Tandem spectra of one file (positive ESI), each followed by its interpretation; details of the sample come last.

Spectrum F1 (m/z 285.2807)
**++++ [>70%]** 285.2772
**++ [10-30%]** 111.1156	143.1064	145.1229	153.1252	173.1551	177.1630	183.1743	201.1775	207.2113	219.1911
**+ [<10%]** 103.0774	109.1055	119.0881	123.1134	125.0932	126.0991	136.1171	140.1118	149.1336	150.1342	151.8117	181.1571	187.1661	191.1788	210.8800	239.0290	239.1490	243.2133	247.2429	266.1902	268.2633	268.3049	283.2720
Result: Ion formula probably C18H37O2+. Observed at 783 s.

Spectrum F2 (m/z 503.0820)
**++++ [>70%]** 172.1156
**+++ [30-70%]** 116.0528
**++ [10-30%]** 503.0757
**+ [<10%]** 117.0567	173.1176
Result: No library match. Candidate ion formulas, none certain: C19H23N2O10S2+ 0.11. Observed at 783 s.

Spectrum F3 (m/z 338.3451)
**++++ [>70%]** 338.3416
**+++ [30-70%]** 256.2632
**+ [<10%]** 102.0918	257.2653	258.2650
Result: Likely N-cyclohexylhexadecanamide, CCCCCCCCCCCCCCCC(=O)NC1CCCCC1 or a close isomer (C22H43NO, [M+H]+). Observed at 786 s.
Annotated peaks: 256.2632 C16H34NO+ loss of C6H10; 338.3416 C22H44NO+ (precursor)
Possible structures for C22H43NO [M+H]+ (probability): N-cyclohexylhexadecanamide, CCCCCCCCCCCCCCCC(=O)NC1CCCCC1 71%; not listed 29%

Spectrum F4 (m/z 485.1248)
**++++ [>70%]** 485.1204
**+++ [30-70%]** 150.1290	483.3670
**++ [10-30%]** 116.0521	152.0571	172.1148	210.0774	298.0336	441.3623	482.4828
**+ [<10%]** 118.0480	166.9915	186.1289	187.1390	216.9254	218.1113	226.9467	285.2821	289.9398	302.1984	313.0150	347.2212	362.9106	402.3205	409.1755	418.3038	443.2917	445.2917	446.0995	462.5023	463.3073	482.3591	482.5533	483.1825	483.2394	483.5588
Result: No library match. Formula: undetermined. Low-mass fragments fit 150.1290 C10H16N+, 118.0480 C4H8NO3+. Observed at 787 s.

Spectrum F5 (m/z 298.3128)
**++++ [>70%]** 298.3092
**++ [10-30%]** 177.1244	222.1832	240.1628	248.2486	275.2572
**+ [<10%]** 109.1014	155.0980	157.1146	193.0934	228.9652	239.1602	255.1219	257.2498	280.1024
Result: Ion formula probably C19H40NO+. This scan alone may not settle the call. Observed at 787 s.

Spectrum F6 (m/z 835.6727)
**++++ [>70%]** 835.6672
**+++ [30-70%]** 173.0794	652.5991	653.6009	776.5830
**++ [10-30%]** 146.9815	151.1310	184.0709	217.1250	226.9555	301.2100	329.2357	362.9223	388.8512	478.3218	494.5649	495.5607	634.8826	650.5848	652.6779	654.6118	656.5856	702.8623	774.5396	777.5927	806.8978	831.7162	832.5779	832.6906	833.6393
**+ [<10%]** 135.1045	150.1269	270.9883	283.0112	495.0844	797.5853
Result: A weak lead: SM 44:4;O3, C49H93N2O7P, [M+H-H2O]+. Observed at 789 s.

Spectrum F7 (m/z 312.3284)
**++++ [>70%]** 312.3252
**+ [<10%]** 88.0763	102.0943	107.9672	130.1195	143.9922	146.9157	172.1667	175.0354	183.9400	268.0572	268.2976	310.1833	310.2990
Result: Ion formula probably C20H42NO+. This scan alone may not settle the call. Observed at 792 s.

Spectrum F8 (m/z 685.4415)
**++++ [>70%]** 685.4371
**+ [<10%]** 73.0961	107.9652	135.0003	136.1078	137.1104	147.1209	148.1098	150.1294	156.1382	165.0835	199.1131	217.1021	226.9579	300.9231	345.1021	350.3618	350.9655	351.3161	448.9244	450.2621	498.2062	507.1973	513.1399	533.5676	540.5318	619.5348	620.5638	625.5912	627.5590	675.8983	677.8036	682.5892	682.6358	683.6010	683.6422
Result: Ion formula probably C42H63NaO4P+. This ion alone may not settle the call. Observed at 795 s.

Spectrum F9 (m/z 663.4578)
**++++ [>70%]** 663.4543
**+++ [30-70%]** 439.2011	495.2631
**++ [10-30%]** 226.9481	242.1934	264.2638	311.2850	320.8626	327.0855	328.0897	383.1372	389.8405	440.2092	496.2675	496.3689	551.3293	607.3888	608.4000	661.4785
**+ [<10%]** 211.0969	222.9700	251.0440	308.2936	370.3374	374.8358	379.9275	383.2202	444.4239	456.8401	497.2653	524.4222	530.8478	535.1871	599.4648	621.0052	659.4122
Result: Likely formula C42H63O4P ([M+H]+, ion C42H64O4P+). Likely class: Organic phosphoric acids and derivatives. Observed at 801 s.
Annotated peaks: 251.0440 C12H12O4P+; 383.1372 C22H24O4P+; 439.2011 C26H32O4P+; 495.2631 C30H40O4P+ loss of C12H24; 551.3293 C34H48O4P+ loss of C8H16; 607.3888 C38H56O4P+ loss of C4H8; 663.4543 C42H64O4P+ (precursor)
Possible structures for C42H63O4P [M+H]+ (probability): Tris(2,4-di-tert-butylphenyl)phosphate, CC(C)(C)c1ccc(OP(=O)(Oc2ccc(C(C)(C)C)cc2C(C)(C)C)Oc2ccc(C(C)(C)C)cc2C(C)(C)C)c(C(C)(C)C)c1 19%; tris(2,5-ditert-butylphenyl) phosphate, CC(C)(C)c1ccc(C(C)(C)C)c(OP(=O)(Oc2cc(C(C)(C)C)ccc2C(C)(C)C)Oc2cc(C(C)(C)C)ccc2C(C)(C)C)c1 3%; not listed 78%

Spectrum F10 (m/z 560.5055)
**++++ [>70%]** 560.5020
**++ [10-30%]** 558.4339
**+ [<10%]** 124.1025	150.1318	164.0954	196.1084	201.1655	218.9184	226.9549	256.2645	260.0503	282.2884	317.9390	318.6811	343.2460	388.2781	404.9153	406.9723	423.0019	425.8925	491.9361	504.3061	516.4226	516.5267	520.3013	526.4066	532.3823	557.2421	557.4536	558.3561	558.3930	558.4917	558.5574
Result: The ion is C34H67NNaO3+. This ion alone may not settle the call. Observed at 801 s.

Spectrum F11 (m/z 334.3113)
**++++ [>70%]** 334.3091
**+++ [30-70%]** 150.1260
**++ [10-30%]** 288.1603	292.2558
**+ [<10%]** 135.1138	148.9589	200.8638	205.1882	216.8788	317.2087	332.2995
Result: Ion formula probably C20H41NNaO+. This ion alone may not settle the call. Observed at 802 s.

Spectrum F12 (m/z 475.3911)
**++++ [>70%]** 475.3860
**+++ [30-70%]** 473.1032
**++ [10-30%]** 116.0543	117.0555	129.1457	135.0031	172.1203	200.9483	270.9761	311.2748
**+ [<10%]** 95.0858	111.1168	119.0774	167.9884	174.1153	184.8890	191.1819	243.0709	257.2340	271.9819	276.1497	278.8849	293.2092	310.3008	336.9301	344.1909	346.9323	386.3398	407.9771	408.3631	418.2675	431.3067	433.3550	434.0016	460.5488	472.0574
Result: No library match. Formula: undetermined. Low-mass fragments fit 111.1168 C8H15+, 95.0858 C7H11+. Observed at 802 s.

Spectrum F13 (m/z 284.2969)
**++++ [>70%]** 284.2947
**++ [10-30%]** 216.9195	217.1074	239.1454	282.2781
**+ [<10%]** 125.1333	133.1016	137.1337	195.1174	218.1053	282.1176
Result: The ion is C18H38NO+. This scan alone may not settle the call. Observed at 807 s.

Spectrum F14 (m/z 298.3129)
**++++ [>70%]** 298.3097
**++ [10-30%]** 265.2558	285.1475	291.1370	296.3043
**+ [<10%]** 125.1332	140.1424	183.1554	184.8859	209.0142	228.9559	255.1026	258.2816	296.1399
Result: Ion formula probably C19H40NO+. This scan alone may not settle the call. Observed at 809 s.

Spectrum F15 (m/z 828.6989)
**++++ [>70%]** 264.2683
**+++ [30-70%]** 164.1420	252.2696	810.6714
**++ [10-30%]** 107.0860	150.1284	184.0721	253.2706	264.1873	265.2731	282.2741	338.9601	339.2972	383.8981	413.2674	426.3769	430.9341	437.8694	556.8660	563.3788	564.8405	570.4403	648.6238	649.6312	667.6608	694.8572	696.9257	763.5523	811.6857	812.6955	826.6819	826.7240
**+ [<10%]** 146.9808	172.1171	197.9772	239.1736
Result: Probably HexCer 42:1;O3, C48H93NO9, as [M+H]+. Observed at 809 s.
Annotated peaks: 107.0860 C8H11+; 150.1284 C10H16N+; 164.1420 C11H18N+; 252.2696 C17H34N+; 264.2683 C18H34N+; 413.2674 C26H37O4+; 426.3769 C29H48NO+; 570.4403 C32H60NO7+; 648.6238 C42H82NO3+ loss of C6H12O6; 649.6312 C46H81O+ loss of C2H13NO8; 667.6608 C43H87O4+ loss of C5H7NO5; 810.6714 C48H92NO8+ loss of H2O

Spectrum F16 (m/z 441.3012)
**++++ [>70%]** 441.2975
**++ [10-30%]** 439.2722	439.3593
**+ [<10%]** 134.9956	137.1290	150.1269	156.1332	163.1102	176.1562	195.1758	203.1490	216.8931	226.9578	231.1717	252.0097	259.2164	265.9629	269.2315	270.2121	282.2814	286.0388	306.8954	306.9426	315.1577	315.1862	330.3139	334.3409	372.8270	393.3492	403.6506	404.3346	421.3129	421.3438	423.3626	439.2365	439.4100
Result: Ion formula probably C28H41O4+. Possibly formed in the source. Observed at 810 s.

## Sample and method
Source given for the study: mixed oral bacterial isolates
Mass spectrometer: maXis
Preparation in this study: Biofilm ethyl acetate extraction, then acetonitrile/methanol; UHPLC Kinetex C18 with maXis qTOF, positive ESI, m/z 100-2000, data-dependent MS/MS.
This injection: medium: SHI medium with sucrose; material: biofilm extract
Study: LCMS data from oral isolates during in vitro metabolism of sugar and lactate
Tags: oral bacteria
